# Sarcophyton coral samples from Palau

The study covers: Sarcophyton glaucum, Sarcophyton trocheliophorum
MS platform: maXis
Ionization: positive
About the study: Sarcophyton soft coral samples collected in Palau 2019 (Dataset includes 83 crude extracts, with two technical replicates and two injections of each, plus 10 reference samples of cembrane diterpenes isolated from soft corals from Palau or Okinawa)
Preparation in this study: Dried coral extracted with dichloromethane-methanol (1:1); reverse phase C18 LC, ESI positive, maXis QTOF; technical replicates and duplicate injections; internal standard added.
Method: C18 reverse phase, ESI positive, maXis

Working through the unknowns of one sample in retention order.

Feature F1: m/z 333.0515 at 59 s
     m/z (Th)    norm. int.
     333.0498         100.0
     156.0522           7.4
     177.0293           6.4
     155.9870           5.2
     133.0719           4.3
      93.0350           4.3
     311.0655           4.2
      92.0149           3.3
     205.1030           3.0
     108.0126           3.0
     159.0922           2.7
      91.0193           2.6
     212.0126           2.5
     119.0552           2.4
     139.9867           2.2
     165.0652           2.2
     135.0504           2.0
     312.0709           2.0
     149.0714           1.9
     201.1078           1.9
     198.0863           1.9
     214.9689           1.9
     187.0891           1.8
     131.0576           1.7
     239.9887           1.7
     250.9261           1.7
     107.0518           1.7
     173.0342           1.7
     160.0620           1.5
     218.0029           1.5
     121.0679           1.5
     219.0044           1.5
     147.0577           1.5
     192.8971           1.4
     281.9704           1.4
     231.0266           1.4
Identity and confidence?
Formula: undetermined. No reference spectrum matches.

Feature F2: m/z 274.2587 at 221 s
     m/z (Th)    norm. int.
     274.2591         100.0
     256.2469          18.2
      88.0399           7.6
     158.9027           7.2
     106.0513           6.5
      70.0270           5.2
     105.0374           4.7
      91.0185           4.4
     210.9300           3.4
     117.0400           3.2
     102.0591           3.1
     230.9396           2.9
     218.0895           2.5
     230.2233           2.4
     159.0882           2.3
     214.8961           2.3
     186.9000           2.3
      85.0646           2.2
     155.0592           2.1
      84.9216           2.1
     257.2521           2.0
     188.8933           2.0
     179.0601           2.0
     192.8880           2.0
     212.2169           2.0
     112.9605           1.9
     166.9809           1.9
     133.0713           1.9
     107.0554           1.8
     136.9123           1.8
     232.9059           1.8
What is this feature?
Precursor loses H2O to 256.2469. Formula: undetermined. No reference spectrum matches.

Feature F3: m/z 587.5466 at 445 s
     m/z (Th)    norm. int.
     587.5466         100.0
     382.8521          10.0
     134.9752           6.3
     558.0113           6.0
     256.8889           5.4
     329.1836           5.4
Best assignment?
Likely inorganic or metal-containing ion.

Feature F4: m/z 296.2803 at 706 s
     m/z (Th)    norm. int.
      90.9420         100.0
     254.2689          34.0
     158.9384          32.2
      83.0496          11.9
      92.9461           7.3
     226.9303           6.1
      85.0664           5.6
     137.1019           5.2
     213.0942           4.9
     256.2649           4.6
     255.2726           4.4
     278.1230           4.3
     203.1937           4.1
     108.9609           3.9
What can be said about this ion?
Precursor loses C2H2O to 254.2689. Formula: undetermined. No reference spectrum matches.
